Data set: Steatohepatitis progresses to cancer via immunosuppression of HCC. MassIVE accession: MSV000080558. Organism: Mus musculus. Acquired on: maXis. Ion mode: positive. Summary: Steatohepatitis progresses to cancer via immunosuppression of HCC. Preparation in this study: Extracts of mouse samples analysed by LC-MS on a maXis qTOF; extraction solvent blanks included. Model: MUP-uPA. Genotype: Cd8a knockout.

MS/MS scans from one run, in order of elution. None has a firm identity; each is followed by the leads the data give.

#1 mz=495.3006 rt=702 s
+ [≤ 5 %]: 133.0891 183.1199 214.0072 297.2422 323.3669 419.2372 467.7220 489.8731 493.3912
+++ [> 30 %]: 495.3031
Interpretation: Ion formula C29H45NaO3P+; adduct and structure open. Another ion of the same compound would help confirm this.

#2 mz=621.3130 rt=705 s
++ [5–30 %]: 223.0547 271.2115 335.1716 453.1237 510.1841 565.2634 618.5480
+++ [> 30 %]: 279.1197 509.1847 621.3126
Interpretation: C33H51O7P2+; most likely C33H50O7P2 as [M+H]+. No structure assigned. A better scan would help confirm this. Estimated probability 0.87.
Fragment ions: 621.3126 = C33H51O7P2+ precursor; 509.1847 = C25H35O7P2+; 453.1237 = C21H27O7P2+; 279.1197 = C22H15+

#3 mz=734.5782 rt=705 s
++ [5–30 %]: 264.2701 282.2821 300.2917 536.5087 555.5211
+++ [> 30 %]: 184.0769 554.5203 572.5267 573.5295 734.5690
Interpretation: Losses from the precursor: C6H10O5 to 572.5267, C6H12O6 to 554.5203. Ranked ion formulas (unconfirmed): C40H80NO10+ (score 0.21, explains 91%); C47H76NO5+ (score 0.12, explains 91%). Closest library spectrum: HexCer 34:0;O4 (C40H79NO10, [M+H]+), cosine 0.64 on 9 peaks; too weak to name it. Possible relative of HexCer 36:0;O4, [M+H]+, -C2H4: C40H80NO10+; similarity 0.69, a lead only.

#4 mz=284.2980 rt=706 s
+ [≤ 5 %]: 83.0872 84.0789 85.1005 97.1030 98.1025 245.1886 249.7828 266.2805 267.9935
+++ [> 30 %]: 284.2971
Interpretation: Best ion formula, uncertain: C18H38NO+. A better scan would help confirm this.

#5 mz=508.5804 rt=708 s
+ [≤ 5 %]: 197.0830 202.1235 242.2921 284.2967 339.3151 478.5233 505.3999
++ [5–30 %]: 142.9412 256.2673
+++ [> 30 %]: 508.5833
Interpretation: Not annotated.

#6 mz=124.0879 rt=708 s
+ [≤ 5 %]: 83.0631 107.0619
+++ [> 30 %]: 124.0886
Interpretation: Ion formula C6H10N3+; adduct and structure open. A better scan would help confirm this.

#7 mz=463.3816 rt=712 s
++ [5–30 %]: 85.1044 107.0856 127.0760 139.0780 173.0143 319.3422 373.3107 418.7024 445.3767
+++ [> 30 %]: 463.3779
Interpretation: Best ion formula, uncertain: C29H51O4+. A better scan would help confirm this.

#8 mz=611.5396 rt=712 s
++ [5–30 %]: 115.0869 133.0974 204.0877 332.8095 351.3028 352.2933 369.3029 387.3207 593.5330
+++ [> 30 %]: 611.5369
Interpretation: C36H71N2O5+; most likely C36H70N2O5 as [M+H]+. No structure assigned. Likely class: Carboxylic acids and derivatives. A better scan would help confirm this. Estimated probability 0.90.
Fragment ions: 611.5369 = C36H71N2O5+ precursor; 593.5330 = C36H69N2O4+; 387.3207 = C21H43N2O4+; 369.3029 = C22H41O4+; 351.3028 = C21H39N2O2+; 204.0877 = C8H14NO5+; 133.0974 = C5H13N2O2+; 115.0869 = C5H11N2O+
Possible structures for C36H70N2O5 [M+H]+ (probability): 0.06 CCCCCCCCCCCCCC(=O)OC(CCCCCCCC)CCCCCCCC(=O)NC(CCCN)C(=O)O; 0.05 CCCCCCCCCCCCCC(CC(=O)NC(CCCN)C(=O)O)OC(=O)CCCCCCCCCCCC(C)C (in silico); 0.03 CC(C)CCCCCCCCCCCC(CC(=O)NC(CCCN)C(=O)O)OC(=O)CCCCCCCCCCC(C)C (in silico); 0.86 something else

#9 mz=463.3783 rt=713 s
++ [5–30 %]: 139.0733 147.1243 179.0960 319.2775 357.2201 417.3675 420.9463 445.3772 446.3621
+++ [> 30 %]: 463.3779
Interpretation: Best ion formula, uncertain: C29H51O4+. A better scan would help confirm this.

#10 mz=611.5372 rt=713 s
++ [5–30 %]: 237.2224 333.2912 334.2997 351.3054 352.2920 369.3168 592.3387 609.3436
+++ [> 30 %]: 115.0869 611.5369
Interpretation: Likely NAOrn 15:0/16:0, CCCCCCCCCCCCCCC(=O)OC(CCCCCCCC)CCCCCCC(=O)NC(CCCN)C(=O)O or a close isomer (C36H70N2O5, [M+H]+). Likely class: Carboxylic acids and derivatives. A better scan would help confirm this. Estimated probability 0.84.
Fragment ions: 611.5369 = C36H71N2O5+ precursor; 369.3168 = C21H41N2O3+; 351.3054 = C21H39N2O2+; 333.2912 = C21H37N2O+; 237.2224 = C16H29O+; 115.0869 = C5H11N2O+
Possible structures for C36H70N2O5 [M+H]+ (probability): 0.13 NAOrn 15:0/16:0, CCCCCCCCCCCCCCC(=O)OC(CCCCCCCC)CCCCCCC(=O)NC(CCCN)C(=O)O; 0.11 CCCCCCCCCCCCCC(=O)OC(CCCCCCCC)CCCCCCCC(=O)NC(CCCN)C(=O)O; 0.06 5-amino-2-(9-decanoyloxyhenicosanoylamino)pentanoic acid, CCCCCCCCCCCCC(CCCCCCCC(=O)NC(CCCN)C(=O)O)OC(=O)CCCCCCCCC; 0.05 5-amino-2-(9-undecanoyloxyicosanoylamino)pentanoic acid, CCCCCCCCCCCC(CCCCCCCC(=O)NC(CCCN)C(=O)O)OC(=O)CCCCCCCCCC; 0.04 (3-(tetradecanoyloxy)hexadecanoyl)lysine, CCCCCCCCCCCCCC(=O)OC(CCCCCCCCCCCCC)CC(=O)NC(CCCCN)C(=O)O; 0.61 something else

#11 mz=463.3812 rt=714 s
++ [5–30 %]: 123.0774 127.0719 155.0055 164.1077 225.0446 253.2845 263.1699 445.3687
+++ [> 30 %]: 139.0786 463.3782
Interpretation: Best ion formula, uncertain: C29H51O4+. A better scan would help confirm this.

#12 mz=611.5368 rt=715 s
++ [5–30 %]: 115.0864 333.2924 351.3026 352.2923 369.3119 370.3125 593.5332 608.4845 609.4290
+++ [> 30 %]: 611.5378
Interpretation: Likely NAOrn 15:0/16:0, CCCCCCCCCCCCCCC(=O)OC(CCCCCCCC)CCCCCCC(=O)NC(CCCN)C(=O)O or a close isomer (C36H70N2O5, [M+H]+). Estimated probability 0.74.
Fragment ions: 611.5378 = C36H71N2O5+ precursor; 593.5332 = C36H69N2O4+; 369.3119 = C21H41N2O3+; 351.3026 = C21H39N2O2+; 333.2924 = C21H37N2O+; 115.0864 = C5H11N2O+
Possible structures for C36H70N2O5 [M+H]+ (probability): 0.23 NAOrn 15:0/16:0, CCCCCCCCCCCCCCC(=O)OC(CCCCCCCC)CCCCCCC(=O)NC(CCCN)C(=O)O; 0.09 CCCCCCCCCCCCCC(=O)OC(CCCCCCCC)CCCCCCCC(=O)NC(CCCN)C(=O)O; 0.03 5-amino-2-(9-dodecanoyloxynonadecanoylamino)pentanoic acid, CCCCCCCCCCCC(=O)OC(CCCCCCCCCC)CCCCCCCC(=O)NC(CCCN)C(=O)O; 0.65 something else

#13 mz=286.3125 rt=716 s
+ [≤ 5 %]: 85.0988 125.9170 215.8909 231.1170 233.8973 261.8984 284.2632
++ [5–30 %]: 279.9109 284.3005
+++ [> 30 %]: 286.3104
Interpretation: Ion formula C18H40NO+; adduct and structure open. A better scan would help confirm this.

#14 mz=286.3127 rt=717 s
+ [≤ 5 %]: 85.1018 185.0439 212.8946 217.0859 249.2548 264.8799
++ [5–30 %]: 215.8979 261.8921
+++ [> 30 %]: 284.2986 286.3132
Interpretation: Ion formula C18H40NO+; adduct and structure open. A better scan would help confirm this.

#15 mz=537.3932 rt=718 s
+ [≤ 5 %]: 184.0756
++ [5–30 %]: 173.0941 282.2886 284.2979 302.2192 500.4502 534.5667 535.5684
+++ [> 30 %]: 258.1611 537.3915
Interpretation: Best ion formula, uncertain: C33H54NaO4+. Another ion of the same compound would help confirm this. Estimated probability 0.84.
Fragment ions: 537.3915 = C33H54NaO4+ precursor; 173.0941 = C10H14NaO+

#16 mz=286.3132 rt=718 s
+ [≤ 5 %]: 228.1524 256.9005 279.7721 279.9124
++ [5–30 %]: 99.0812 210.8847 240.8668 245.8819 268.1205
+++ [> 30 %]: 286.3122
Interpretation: Best ion formula, uncertain: C18H40NO+. A better scan would help confirm this.

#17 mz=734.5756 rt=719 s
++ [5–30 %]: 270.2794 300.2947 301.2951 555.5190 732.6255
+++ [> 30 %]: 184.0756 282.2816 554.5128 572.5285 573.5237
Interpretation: Losses from the precursor: C6H10O5 to 572.5285, C6H12O6 to 554.5128. Ranked ion formulas (unconfirmed): C40H81NO8P+ (score 0.27, explains 87%); C47H76NO5+ (score 0.11, explains 87%). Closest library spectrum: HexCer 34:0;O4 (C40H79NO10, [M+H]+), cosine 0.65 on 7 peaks; too weak to name it.

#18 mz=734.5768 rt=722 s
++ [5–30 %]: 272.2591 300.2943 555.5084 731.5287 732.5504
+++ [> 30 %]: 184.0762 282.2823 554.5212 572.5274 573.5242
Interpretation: Losses from the precursor: C6H10O5 to 572.5274. Ranked ion formulas (unconfirmed): C40H81NO8P+ (score 0.18, explains 92%). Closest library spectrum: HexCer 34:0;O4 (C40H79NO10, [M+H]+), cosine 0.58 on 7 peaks; too weak to name it.

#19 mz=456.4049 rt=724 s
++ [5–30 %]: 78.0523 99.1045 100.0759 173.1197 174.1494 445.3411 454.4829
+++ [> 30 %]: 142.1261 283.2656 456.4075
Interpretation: Best ion formula, uncertain: C27H54NO4+.

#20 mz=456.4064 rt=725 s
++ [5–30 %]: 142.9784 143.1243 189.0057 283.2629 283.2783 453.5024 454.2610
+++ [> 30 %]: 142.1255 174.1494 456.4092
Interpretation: Best ion formula, uncertain: C27H54NO4+.

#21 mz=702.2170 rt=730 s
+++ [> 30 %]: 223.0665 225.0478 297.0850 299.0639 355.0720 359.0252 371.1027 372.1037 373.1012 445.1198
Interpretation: Likely siloxane background ion. Estimated probability 0.95.

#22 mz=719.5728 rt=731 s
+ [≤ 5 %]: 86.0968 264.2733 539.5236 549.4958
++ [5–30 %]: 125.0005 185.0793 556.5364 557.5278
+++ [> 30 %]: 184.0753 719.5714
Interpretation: Tentatively the lipid SM 34:1;O3 (C39H79N2O7P, [M+H]+). Estimated probability 0.66.
Fragment ions: 719.5714 = C39H80N2O7P+ precursor; 556.5364 = C34H70NO4+

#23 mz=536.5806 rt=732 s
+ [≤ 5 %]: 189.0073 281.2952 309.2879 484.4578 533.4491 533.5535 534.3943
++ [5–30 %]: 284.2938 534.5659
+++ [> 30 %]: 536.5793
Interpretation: Best ion formula, uncertain: C36H74NO+. A better scan would help confirm this.

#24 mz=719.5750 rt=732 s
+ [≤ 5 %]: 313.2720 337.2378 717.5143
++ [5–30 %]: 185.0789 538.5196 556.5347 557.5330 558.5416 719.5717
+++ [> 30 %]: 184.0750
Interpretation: Tentatively the lipid SM 34:1;O3 (C39H79N2O7P, [M+H]+). Estimated probability 0.66.
Fragment ions: 719.5717 = C39H80N2O7P+ precursor; 556.5347 = C34H70NO4+

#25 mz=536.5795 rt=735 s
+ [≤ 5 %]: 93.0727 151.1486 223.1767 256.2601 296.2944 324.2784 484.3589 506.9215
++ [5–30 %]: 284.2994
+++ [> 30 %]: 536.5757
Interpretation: Best ion formula, uncertain: C36H74NO+. A better scan would help confirm this.

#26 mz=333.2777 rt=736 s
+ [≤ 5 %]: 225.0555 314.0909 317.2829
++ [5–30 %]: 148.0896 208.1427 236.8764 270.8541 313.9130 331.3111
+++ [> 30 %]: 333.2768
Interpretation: Ion formula C20H38NaO2+; adduct and structure open. Another ion of the same compound would help confirm this.

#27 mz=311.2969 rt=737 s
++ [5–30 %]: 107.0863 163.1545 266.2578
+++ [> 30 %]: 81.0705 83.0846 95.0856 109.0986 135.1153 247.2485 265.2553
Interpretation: Losses from the precursor: C2H6O to 265.2553. Fragments with one fitting formula: 83.0846 C6H11+.

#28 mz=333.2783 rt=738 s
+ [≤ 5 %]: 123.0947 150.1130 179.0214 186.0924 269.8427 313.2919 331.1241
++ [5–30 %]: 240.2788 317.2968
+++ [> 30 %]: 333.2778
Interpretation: Best ion formula, uncertain: C20H38NaO2+. Another ion of the same compound would help confirm this.

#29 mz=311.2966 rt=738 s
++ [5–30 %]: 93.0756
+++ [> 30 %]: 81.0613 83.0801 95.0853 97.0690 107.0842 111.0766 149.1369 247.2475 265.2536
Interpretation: Losses from the precursor: C2H6O to 265.2536.

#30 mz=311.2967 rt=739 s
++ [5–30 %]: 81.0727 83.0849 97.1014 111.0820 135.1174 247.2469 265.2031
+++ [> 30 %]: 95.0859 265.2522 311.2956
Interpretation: Tentatively the lipid FA 18:1 ethyl ester (C20H38O2, [M+H]+). A better scan would help confirm this. Estimated probability 0.69.
Fragment ions: 311.2956 = C20H39O2+ precursor; 265.2522 = C18H33O+; 135.1174 = C10H15+; 111.0820 = C7H11O+; 97.1014 = C7H13+; 95.0859 = C7H11+; 83.0849 = C6H11+

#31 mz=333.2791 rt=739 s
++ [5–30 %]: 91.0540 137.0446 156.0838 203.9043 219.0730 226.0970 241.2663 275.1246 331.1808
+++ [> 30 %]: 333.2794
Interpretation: Ion formula C20H38NaO2+; adduct and structure open. Another ion of the same compound would help confirm this.

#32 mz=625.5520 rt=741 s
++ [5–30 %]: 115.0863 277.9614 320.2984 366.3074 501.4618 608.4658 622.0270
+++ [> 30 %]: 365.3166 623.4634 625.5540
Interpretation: Ion formula C37H73N2O5+; adduct and structure open. A better scan would help confirm this.

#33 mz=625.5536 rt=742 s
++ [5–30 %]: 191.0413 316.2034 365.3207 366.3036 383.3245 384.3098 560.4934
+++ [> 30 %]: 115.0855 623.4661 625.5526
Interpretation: Likely NAOrn 15:0/17:0, CCCCCCCCCCCCCCC(=O)OC(CCCCCCCC)CCCCCCCC(=O)NC(CCCN)C(=O)O or a close isomer (C37H72N2O5, [M+H]+). Estimated probability 0.74.
Fragment ions: 625.5526 = C37H73N2O5+ precursor; 384.3098 = C22H42NO4+; 383.3245 = C22H43N2O3+; 366.3036 = C22H40NO3+; 365.3207 = C22H41N2O2+; 115.0855 = C5H11N2O+
Possible structures for C37H72N2O5 [M+H]+ (probability): 0.21 Ornithine-containing lipid, CC(C)CCCCCCCCCCCC(=O)OC(CCCCCCCCCCCC(C)C)CC(=O)NC(CCCN)C(=O)O; 0.06 NAOrn 15:0/17:0, CCCCCCCCCCCCCCC(=O)OC(CCCCCCCC)CCCCCCCC(=O)NC(CCCN)C(=O)O; 0.73 something else

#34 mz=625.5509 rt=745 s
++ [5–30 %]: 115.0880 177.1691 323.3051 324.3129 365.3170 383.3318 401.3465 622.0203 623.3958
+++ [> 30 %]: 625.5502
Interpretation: Ion formula C37H73N2O5+; adduct and structure open. A better scan would help confirm this.
